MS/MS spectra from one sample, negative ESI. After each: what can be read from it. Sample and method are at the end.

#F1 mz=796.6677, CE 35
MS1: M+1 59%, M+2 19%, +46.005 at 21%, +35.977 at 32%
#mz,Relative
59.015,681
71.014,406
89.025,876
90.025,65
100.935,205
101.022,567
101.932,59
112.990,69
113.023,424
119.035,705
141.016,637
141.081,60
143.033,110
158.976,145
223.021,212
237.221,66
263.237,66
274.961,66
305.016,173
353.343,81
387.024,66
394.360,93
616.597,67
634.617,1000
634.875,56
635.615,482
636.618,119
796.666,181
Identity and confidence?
Likely formula C47H91NO8 ([M-H]-, ion C47H90NO8-). RT = 445 s.
Peak assignments: 59.015: C2H3O2- | 71.014: C3H3O2- | 89.025: C3H5O3- | 119.035: C4H7O4- | 263.237: C18H31O- | 353.343: C23H45O2- | 634.617: C41H80NO3- | 635.615: C45H79O- | 796.666: C47H90NO8- precursor

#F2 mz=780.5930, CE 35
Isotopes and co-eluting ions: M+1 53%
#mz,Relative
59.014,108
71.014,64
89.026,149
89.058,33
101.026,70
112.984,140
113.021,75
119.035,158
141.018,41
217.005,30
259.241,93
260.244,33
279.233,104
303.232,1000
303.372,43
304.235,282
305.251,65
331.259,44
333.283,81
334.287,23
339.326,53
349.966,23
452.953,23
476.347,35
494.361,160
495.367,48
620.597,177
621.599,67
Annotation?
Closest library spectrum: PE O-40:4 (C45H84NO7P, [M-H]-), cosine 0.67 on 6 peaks; too weak to name it. Fragments with one fitting formula: 71.014 C3H3O2-, 59.014 C2H3O2-. RT = 436 s

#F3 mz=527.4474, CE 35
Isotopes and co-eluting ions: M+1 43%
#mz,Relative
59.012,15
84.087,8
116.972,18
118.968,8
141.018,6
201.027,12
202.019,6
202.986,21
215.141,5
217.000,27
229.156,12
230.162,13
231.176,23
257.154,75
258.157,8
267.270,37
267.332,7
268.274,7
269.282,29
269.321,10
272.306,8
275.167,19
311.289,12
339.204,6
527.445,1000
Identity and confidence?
Composition C35H59O3-; not identified further. RT = 486 s

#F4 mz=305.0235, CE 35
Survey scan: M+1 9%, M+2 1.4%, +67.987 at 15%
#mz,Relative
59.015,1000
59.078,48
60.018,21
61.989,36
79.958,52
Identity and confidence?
Likely salt cluster ion: C8H12O8Na3-. RT = 514 s

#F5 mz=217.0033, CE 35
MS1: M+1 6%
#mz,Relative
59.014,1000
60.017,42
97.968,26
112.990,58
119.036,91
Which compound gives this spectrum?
Tentative formulas, best first: C4H11O6P2-, score 0.42; C5H5N4O4S-, score 0.23. Fragments with one fitting formula: 119.036 C5H3N4-, 59.014 C2H3O2-. RT = 440 s

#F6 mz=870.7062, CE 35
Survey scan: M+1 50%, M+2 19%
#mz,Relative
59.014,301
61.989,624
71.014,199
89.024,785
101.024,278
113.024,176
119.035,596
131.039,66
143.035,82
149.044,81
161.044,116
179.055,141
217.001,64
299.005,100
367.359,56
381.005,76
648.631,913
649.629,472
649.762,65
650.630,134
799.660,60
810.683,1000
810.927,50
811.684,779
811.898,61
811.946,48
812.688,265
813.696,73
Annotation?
Best ion formula, uncertain: C50H96NO10-. This ion alone may not settle the call. RT = 462 s.
Peak assignments: 59.014: C2H3O2- | 71.014: C3H3O2- | 89.024: C3H5O3- | 101.024: C4H5O3- | 113.024: C5H5O3- | 119.035: C4H7O4- | 143.035: C6H7O4- | 179.055: C6H11O6- | 367.359: C24H47O2- | 648.631: C42H82NO3- | 810.683: C48H92NO8-

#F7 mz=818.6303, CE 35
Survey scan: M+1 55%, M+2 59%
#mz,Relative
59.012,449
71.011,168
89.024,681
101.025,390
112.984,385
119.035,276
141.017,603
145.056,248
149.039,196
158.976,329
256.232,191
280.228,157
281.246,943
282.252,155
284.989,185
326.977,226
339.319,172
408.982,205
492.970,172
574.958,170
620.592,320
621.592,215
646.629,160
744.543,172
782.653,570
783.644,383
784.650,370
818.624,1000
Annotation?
Mass differences fit HCl to 782.653. Fragments with one fitting formula: 101.025 C4H5O3-, 89.024 C3H5O3-. Often a marker: 89.024 (lactate); isomers are possible. RT = 424 s

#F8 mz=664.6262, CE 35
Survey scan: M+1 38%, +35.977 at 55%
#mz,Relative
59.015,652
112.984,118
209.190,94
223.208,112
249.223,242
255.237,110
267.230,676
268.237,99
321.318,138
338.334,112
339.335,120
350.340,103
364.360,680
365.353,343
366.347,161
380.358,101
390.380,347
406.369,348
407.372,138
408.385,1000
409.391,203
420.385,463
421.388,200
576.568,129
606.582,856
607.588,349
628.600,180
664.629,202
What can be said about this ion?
Composition C42H82NO4-; not identified further. This ion alone may not settle the call. RT = 458 s

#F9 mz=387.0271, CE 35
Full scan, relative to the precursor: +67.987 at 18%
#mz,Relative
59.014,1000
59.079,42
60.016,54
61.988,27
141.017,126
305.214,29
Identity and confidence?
Likely salt cluster ion: C10H15O10Na4-. RT = 451 s

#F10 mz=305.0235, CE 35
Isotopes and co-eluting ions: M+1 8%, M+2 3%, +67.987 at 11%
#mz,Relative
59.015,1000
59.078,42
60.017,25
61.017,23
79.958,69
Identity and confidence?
Likely salt cluster ion: C8H12O8Na3-. RT = 480 s

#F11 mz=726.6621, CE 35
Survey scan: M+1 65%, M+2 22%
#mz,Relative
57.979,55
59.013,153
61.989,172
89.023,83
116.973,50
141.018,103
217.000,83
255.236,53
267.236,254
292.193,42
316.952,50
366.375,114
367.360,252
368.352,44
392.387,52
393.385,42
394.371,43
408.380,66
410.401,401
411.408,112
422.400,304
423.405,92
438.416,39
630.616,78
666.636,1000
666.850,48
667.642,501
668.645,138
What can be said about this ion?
Best ion formula, uncertain: C44H88NO6-. This ion alone may not settle the call. RT = 494 s

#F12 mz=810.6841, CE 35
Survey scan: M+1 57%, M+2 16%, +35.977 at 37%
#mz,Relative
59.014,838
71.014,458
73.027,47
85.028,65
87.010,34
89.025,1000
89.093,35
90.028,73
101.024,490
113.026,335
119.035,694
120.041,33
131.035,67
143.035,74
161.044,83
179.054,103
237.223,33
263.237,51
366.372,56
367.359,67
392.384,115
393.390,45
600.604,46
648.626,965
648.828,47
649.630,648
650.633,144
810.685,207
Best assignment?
Likely formula C48H93NO8 ([M-H]-, ion C48H92NO8-). RT = 461 s.
Peak assignments: 59.014: C2H3O2- | 71.014: C3H3O2- | 85.028: C4H5O2- | 89.025: C3H5O3- | 101.024: C4H5O3- | 119.035: C4H7O4- | 131.035: C5H7O4- | 143.035: C6H7O4- | 263.237: C18H31O- | 367.359: C24H47O2- | 649.630: C46H81O- | 810.685: C48H92NO8- precursor

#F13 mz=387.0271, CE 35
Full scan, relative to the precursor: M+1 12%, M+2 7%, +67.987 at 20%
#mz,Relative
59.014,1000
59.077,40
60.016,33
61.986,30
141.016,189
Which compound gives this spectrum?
Likely salt cluster ion: C10H15O10Na4-. RT = 487 s

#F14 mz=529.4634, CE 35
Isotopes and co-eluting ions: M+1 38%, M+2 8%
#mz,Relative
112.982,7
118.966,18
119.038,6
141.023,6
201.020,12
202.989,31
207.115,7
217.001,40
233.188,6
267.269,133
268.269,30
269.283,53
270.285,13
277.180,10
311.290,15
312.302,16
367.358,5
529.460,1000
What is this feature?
Best ion formula, uncertain: C35H61O3-. RT = 466 s

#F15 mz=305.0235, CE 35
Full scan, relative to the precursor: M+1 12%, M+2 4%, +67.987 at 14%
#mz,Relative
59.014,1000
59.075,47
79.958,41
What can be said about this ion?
Likely salt cluster ion: C8H12O8Na3-. RT = 446 s

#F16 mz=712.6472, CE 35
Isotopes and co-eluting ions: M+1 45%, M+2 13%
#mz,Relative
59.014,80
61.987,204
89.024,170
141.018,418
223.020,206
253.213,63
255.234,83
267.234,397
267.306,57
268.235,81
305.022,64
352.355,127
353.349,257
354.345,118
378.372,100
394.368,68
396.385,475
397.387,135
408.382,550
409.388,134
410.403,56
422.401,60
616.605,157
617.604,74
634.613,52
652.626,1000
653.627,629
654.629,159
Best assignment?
Composition C43H86NO6-; not identified further. RT = 471 s

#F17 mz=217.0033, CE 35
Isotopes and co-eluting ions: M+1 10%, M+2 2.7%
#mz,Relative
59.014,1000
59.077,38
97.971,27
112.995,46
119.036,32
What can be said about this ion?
Tentative formulas, best first: C4H11O6P2-, score 0.55; C5H5N4O4S-, score 0.45. Top candidate: [M-H]- of C4H12O6P2. Fragments with one fitting formula: 59.014 C2H3O2-. RT = 476 s

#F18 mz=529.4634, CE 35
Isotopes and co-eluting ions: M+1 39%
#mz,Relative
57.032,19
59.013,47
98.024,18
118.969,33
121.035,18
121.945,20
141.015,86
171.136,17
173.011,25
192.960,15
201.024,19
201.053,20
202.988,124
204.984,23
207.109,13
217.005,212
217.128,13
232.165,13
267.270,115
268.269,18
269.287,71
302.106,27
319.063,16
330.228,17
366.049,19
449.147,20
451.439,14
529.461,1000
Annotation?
Best ion formula, uncertain: C35H61O3-. RT = 498 s

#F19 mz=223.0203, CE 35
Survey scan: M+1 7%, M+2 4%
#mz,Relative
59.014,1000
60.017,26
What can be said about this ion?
Tentative formulas, best first: C5H7N2O8-, score 0.44; C7H12O4PS-, score 0.28. RT = 499 s

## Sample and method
Instrument: Agilent 6530 QTOF
Preparation in this study: Serum extracted with chloroform/methanol/water; aqueous phase for metabolomics, organic phase for lipidomics; reversed-phase C18, Agilent 6530 QTOF, MS-only mode with pooled QC MS/MS.
This injection: run type: pooled QC; method: lipidomics, negative mode, reversed phase C18, Agilent 6530 QTOF; material: Blood (serum); sample source: Serum; chromatography: Reversed phase; Agilent ZORBAX Eclipse Plus C18 (50 x 2.1mm,1.8um)
Project: A multi-omic census reveals obesity-associated microRNA miR-let-7 as novel instigator of adipose mitochondrial dysfunction and of intergenerational metabolic decline.
